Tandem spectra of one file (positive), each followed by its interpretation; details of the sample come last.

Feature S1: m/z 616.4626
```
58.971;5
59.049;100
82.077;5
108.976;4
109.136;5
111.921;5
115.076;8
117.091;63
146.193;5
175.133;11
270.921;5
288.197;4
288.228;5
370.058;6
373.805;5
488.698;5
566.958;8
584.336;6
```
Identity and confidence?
[M+NH4]+ of C30H62O11, probably PPG (10), CC(O)COC(C)COC(C)COC(C)COC(C)COC(C)COC(C)COC(C)COC(C)COC(C)CO. RT 15.4 min.
Chance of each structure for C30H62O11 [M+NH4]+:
  0.78 PPG (10), CC(O)COC(C)COC(C)COC(C)COC(C)COC(C)COC(C)COC(C)COC(C)COC(C)CO
  0.06 CC(O)COC(C)COC(C)COC(C)COC(C)COCC(C)OCC(C)OCC(C)OCC(C)OCC(C)O
  0.16 something else
Annotated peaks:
  59.049 C3H7O+
  108.976 CHO6+
  115.076 C6H11O2+
  117.091 C6H13O2+
  175.133 C9H19O3+
  288.197 C18H26NO2+

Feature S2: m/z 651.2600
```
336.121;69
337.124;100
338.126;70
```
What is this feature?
Ranked ion formulas (unconfirmed): C27H43N2O16+ (100% of fragment height). RT 15.7 min.

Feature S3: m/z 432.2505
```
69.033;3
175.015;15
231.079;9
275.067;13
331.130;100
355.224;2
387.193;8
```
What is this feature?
Tentative composition C21H39NO6P+. Another ion of the same compound would help confirm this. RT 16.2 min.
Annotated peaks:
  175.015 C6H8O4P+
  231.079 C10H16O4P+
  275.067 C11H16O6P+
  331.130 C15H24O6P+
  387.193 C19H32O6P+ (loss of C2H7N)

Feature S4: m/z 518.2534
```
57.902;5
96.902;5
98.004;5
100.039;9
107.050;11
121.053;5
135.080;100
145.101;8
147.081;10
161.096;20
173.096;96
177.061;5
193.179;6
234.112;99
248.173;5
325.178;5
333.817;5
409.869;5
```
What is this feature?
Tentative composition C31H36NO6+. RT 18.4 min.
Chance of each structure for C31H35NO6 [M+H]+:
  0.13 C=CCc1ccccc1OCC(O)COc1ccc(C(C)(C)c2ccc(OCC3CNC(=O)O3)cc2)cc1 (in silico)
  0.87 something else
Annotated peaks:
  100.039 C4H6NO2+
  107.050 C7H7O+
  135.080 C9H11O+
  145.101 C11H13+
  147.081 C10H11O+
  161.096 C11H13O+
  173.096 C12H13O+
  234.112 C13H16NO3+

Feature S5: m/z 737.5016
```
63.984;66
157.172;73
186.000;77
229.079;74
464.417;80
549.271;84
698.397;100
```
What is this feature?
Ion formula C36H74NaO13+; adduct and structure open. Another ion of the same compound would help confirm this. RT 17.7 min.

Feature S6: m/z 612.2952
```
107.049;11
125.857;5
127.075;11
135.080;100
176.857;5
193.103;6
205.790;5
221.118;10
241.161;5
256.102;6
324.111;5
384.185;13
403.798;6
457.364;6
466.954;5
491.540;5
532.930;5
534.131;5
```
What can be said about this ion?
Tentative composition C37H42NO7+. This scan alone may not settle the call. RT 17.9 min.
Annotated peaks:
  107.049 C7H7O+
  127.075 C7H11O2+
  135.080 C9H11O+
  221.118 C13H17O3+

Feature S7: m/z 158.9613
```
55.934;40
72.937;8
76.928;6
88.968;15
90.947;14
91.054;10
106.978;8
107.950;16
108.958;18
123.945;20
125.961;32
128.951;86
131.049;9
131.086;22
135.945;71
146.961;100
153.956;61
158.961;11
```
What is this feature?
Likely inorganic or metal-containing ion. RT 15.8 min.

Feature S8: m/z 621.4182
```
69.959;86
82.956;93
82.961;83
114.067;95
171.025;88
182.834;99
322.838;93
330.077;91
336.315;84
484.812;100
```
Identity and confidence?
Ion formula C30H62NaO11+; adduct and structure open. Another ion of the same compound would help confirm this. RT 15.4 min.

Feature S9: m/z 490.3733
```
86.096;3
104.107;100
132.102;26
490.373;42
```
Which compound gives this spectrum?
[M+H]+ of C26H51NO7; probably LDGCC 16:0, CCCCCCCCCCCCCCCC(=O)OCC(O)COC(OCC[N+](C)(C)C)C(=O)[O-] or a near isomer. RT 17.8 min.
Chance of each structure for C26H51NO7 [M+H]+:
  0.84 LDGCC 16:0, CCCCCCCCCCCCCCCC(=O)OCC(O)COC(OCC[N+](C)(C)C)C(=O)[O-]
  0.16 something else
Annotated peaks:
  104.107 C5H14NO+
  132.102 C6H14NO2+
  490.373 C26H52NO7+ precursor

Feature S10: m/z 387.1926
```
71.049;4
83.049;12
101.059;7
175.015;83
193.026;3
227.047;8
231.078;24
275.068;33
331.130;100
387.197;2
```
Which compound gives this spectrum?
Losses from the precursor: C4H8 to 331.130. Ranked ion formulas (unconfirmed): C19H32O6P+ (97% of fragment height); C24H28NaO3+ (97% of fragment height). Under C19H32O6P+: peaks explained: 331.130 C15H24O6P+, 275.068 C11H16O6P+, 231.078 C10H16O4P+, 227.047 C10H12O4P+, 175.015 C6H8O4P+, 101.059 C5H9O2+, 83.049 C5H7O+, 71.049 C4H7O+. RT 16.1 min.

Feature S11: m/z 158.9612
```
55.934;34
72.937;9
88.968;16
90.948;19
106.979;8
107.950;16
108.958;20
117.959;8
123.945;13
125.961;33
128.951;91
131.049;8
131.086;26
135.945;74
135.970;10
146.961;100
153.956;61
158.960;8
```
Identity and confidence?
Likely inorganic or metal-containing ion. RT 16.3 min.

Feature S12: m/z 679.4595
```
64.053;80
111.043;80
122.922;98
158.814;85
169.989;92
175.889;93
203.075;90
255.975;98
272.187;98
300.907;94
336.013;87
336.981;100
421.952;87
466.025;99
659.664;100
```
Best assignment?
Ion formula C33H68NaO12+; adduct and structure open. Another ion of the same compound would help confirm this. RT 16.8 min.

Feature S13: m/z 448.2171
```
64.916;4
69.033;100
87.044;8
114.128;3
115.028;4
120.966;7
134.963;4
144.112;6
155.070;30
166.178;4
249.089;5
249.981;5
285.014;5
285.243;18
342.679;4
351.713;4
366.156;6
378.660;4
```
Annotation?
Tentative composition C20H34NO10+. Likely class: Carboxylic acids and derivatives. RT 16.2 min.
Annotated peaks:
  69.033 C4H5O+
  87.044 C4H7O2+
  155.070 C8H11O3+
  366.156 C18H24NO7+ (loss of C2H10O3)

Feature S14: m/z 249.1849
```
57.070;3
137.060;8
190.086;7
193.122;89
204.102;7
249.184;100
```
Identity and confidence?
[M+H]+ of C16H24O2, probably 3',5'-Bis(tert-butyl)-4'-hydroxyacetophenone, CC(=O)c1cc(C(C)(C)C)c(O)c(C(C)(C)C)c1. RT 18.5 min.
Chance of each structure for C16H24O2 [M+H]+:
  0.84 3',5'-Bis(tert-butyl)-4'-hydroxyacetophenone, CC(=O)c1cc(C(C)(C)C)c(O)c(C(C)(C)C)c1
  0.04 1-(3,5-dibutyl-4-hydroxyphenyl)ethanone, CCCCc1cc(C(C)=O)cc(CCCC)c1O
  0.12 something else
Annotated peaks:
  137.060 C8H9O2+
  193.122 C12H17O2+ (*c1cc(C(C)=O)cc(C(C)(C)C)c1O)
  249.184 C16H25O2+ precursor

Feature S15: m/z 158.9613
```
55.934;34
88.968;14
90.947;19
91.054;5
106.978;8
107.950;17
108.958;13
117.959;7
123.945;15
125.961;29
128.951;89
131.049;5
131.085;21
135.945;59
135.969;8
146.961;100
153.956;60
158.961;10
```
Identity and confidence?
Likely inorganic or metal-containing ion. RT 13.9 min.

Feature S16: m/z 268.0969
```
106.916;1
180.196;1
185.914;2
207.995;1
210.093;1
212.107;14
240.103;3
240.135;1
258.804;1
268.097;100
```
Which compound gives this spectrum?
Tentative composition C16H14NO3+. RT 16.2 min.
Chance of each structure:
  0.30 Coumarin 343, O=C(O)c1cc2cc3c4c(c2oc1=O)CCCN4CCC3 as [M+H-H2O]+
  0.03 1-(4-methoxyphenyl)-4-phenylazetidine-2,3-dione, COc1ccc(N2C(=O)C(=O)C2c2ccccc2)cc1 as [M+H]+
  0.03 O=Cc1ccc(-c2cccc3c2CN(C2CC2)C3=O)o1 as [M+H]+
  0.64 something else
Annotated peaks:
  212.107 C14H14NO+ (loss of C2O2)
  268.097 C16H14NO3+ precursor

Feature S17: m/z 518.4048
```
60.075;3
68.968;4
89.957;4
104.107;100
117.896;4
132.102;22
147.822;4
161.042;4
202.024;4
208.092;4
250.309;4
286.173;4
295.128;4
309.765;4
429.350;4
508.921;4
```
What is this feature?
[M+H]+ of C28H55NO7; a weak lead is LDGCC 18:0, CCCCCCCCCCCCCCCCCC(=O)OCC(O)COC(OCC[N+](C)(C)C)C(=O)[O-] or something close to it. This scan alone may not settle the call. RT 18.7 min.
Chance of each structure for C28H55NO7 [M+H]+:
  0.59 LDGCC 18:0, CCCCCCCCCCCCCCCCCC(=O)OCC(O)COC(OCC[N+](C)(C)C)C(=O)[O-]
  0.41 something else
Annotated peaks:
  104.107 C5H14NO+
  132.102 C6H14NO2+

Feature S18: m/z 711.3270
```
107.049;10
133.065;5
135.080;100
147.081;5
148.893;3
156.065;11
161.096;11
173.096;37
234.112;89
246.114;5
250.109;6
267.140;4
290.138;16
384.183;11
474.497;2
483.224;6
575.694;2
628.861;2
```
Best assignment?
Tentative composition C41H47N2O9+. RT 17.6 min.
Annotated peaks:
  107.049 C7H7O+
  133.065 C9H9O+
  135.080 C9H11O+
  147.081 C10H11O+
  156.065 C7H10NO3+
  161.096 C11H13O+
  173.096 C12H13O+
  234.112 C13H16NO3+
  290.138 C16H20NO4+
  384.183 C25H24N2O2+•

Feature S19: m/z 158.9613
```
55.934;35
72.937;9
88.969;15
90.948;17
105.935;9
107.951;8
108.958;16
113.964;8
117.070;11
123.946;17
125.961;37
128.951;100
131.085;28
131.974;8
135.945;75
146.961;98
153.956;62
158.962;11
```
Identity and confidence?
Likely inorganic or metal-containing ion. RT 13.3 min.

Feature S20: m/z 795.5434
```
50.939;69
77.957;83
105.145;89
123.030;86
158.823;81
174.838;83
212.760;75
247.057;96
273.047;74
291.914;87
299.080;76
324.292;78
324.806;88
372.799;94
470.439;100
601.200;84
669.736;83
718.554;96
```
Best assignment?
Tentative composition C39H80NaO14+. Another ion of the same compound would help confirm this. RT 18.4 min.

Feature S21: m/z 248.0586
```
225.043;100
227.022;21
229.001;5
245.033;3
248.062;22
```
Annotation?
Likely siloxane background ion. RT 17.4 min.

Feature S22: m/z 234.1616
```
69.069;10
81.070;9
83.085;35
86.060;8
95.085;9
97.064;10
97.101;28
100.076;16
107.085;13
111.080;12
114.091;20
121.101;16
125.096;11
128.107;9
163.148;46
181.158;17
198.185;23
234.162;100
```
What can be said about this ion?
Tentative composition C12H25ClNO+. RT 16.8 min.
Annotated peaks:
  69.069 C5H9+
  81.070 C6H9+
  83.085 C6H11+
  86.060 C4H8NO+
  95.085 C7H11+
  97.064 C6H9O+
  97.101 C7H13+
  100.076 C5H10NO+
  107.085 C8H11+
  111.080 C7H11O+
  114.091 C6H12NO+
  121.101 C9H13+
  125.096 C8H13O+
  128.107 C7H14NO+
  198.185 C12H24NO+ (loss of HCl)
  234.162 C12H25ClNO+ precursor

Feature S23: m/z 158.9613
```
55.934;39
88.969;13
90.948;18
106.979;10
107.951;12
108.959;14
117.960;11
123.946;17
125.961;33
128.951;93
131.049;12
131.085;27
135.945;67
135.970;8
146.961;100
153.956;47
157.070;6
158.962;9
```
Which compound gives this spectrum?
Likely inorganic or metal-containing ion. RT 16.9 min.

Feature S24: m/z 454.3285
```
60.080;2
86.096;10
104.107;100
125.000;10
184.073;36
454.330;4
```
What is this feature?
Likely the lipid LPC O-14:0 (C22H48NO6P, [M+H]+). RT 17.2 min.
Annotated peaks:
  86.096 C5H12N+
  104.107 C5H14NO+
  125.000 C2H6O4P+
  184.073 C5H15NO4P+
  454.330 C22H49NO6P+ precursor

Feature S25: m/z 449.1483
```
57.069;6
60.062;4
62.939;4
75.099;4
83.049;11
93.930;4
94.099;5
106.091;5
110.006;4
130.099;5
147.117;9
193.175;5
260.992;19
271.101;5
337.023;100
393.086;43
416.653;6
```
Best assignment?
Tentative composition C19H31O8P2+. RT 18.1 min.
Chance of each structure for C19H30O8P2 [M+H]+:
  0.51 CC(C)(C)c1ccc(OP2(=O)OCC3(COP(=O)(O)OC3)CO2)c(C(C)(C)C)c1
  0.49 something else
Annotated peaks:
  57.069 C4H9+
  83.049 C5H7O+
  147.117 C11H15+
  260.992 C5H11O8P2+
  337.023 C11H15O8P2+
  393.086 C15H23O8P2+ (loss of C4H8)

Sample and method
Mass spectrometer: Q Exactive
Run type: blank
Study: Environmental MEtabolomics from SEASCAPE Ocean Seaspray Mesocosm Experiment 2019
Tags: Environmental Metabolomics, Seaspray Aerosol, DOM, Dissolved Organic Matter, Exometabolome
